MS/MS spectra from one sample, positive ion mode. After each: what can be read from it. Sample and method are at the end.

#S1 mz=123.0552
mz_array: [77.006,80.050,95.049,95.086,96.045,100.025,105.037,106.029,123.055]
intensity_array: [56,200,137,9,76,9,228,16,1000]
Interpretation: C6H6N2O, seen as [M+H]+; assigned to Nicotinamide, NC(=O)c1cccnc1. RT = 79 s

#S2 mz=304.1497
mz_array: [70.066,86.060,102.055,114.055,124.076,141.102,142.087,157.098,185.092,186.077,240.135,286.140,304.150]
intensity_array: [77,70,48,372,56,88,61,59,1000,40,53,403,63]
ann: ["C4H8N+","C4H8NO+","C4H8NO2+","C5H8NO2+ (piece *CN1CCC1C(=O)O)","C7H10NO+","C7H13N2O+","C7H12NO2+","C7H13N2O2+","C8H13N2O3+","C8H12NO4+ (piece *C(CCN1CCC1C(=O)O)C(=O)O)","C11H18N3O3+","C12H20N3O5+","C12H22N3O6+ precursor"]
Interpretation: [M+H]+ of C12H21N3O6, probably Nicotianamine, NC(CCNC(CCN1CCC1C(=O)O)C(=O)O)C(=O)O. Class: Carboxylic acids and derivatives. RT = 79 s.
Ranked candidates for C12H21N3O6 [M+H]+: Nicotianamine, NC(CCNC(CCN1CCC1C(=O)O)C(=O)O)C(=O)O: 0.75; none of these: 0.25

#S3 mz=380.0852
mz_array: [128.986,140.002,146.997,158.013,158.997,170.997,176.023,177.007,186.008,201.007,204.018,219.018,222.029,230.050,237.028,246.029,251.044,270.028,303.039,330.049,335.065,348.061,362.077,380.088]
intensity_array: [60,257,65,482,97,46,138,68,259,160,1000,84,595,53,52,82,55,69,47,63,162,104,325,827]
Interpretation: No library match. No confident formula. RT = 81 s

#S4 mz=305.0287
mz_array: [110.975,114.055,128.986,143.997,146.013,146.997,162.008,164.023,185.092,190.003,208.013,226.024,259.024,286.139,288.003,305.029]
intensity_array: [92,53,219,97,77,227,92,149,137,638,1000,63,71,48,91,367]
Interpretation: Likely metal adduct ion. RT = 88 s

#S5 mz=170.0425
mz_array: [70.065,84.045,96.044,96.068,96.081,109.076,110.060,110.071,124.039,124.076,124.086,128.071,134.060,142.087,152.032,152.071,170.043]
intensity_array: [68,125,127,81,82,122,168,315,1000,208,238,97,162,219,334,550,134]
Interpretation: Ion formula C5H9NNaO4+; adduct and structure open. This scan alone may not settle the call. RT = 84 s

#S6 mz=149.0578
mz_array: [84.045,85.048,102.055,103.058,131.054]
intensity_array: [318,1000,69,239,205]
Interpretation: Best ion formula, uncertain: C7H10NaO2+. This ion alone may not settle the call. Much of the strong signal is not assigned to this ion. RT = 84 s

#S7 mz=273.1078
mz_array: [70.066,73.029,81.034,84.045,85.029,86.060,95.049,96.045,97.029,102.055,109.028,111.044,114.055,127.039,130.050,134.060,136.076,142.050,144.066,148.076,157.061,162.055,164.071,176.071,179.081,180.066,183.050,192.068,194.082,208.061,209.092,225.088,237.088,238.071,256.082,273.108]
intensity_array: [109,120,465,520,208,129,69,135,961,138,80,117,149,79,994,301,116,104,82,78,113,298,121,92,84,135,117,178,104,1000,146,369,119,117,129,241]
ann: ["C4H8N+","C3H5O2+","C5H5O+","C4H6NO+","C4H5O2+","C4H8NO+","C6H7O+","C5H6NO+","C5H5O2+","C4H8NO2+","C6H5O2+","C6H7O2+","C5H8NO2+","C6H7O3+","C5H8NO3+","C8H8NO+","C8H10NO+","C6H8NO3+","C6H10NO3+","C9H10NO+","C6H9N2O3+","C9H8NO2+","C9H10NO2+","C10H10NO2+","C9H11N2O2+","C9H10NO3+",null,null,"C10H12NO3+","C10H10NO4+","C10H13N2O3+","C10H13N2O4+","C11H13N2O4+","C11H12NO5+","C11H14NO6+","C11H17N2O6+ precursor"]
Interpretation: Likely formula C11H16N2O6 ([M+H]+, ion C11H17N2O6+). Class: Carboxylic acids and derivatives. RT = 77 s

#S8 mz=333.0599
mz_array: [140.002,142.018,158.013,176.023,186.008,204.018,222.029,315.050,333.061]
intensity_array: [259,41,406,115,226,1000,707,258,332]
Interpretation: Likely metal adduct ion. RT = 80 s

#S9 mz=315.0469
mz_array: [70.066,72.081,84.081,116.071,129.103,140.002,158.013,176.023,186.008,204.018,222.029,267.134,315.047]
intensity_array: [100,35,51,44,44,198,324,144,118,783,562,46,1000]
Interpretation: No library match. No confident formula. By mass alone: 84.081 C5H10N+, 70.066 C4H8N+. RT = 81 s

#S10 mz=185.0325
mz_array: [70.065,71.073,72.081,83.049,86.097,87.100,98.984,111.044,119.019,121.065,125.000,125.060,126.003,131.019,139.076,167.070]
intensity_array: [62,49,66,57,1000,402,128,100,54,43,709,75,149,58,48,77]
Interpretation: Best ion formula, uncertain: C5H10KN2O3+. This ion alone may not settle the call. RT = 79 s

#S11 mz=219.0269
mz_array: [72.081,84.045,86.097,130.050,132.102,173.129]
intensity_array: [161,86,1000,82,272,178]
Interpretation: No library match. No confident formula. By mass alone: 130.050 C5H8NO3+, 84.045 C4H6NO+. RT = 83 s

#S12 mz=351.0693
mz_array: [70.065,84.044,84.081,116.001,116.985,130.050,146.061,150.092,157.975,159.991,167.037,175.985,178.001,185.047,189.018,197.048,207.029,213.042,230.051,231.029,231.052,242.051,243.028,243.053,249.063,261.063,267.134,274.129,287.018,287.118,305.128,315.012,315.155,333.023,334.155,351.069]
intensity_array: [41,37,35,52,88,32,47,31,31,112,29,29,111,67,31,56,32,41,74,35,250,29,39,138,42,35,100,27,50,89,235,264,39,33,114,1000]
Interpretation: Likely metal adduct ion. RT = 80 s

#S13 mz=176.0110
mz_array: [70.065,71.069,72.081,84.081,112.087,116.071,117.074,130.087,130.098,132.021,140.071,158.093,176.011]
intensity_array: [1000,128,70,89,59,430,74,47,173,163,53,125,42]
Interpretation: Best ion formula, uncertain: C7H7KNO2+. This ion alone may not settle the call. Much of the strong signal is not assigned to this ion. RT = 80 s

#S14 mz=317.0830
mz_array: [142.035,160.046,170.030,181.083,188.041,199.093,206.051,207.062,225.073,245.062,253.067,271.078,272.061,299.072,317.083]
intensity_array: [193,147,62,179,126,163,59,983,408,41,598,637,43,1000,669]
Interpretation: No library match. No confident formula. Precursor loses H2O to 299.072, CH2O2 to 271.078, CH2O2 + H2O to 253.067, C5H7NO3 to 188.041. RT = 80 s

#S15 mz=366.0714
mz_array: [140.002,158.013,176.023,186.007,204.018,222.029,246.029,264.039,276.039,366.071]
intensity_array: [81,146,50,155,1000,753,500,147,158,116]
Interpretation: Likely metal adduct ion. RT = 78 s

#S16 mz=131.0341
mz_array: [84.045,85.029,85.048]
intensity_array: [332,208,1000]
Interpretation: Likely formula C5H6O4 ([M+H]+, ion C5H7O4+). Much of the strong signal is not assigned to this ion. RT = 82 s

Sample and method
Organism: Solanum lycopersicum
Mass spectrometer: Q Exactive
This injection: material: Placenta; method: Scherzo column, positive ESI, Q Exactive; extract: methanol-water (1:1)
Title: Tomato Endophyte Positive Mode
Tags: Tomato, Endophyte
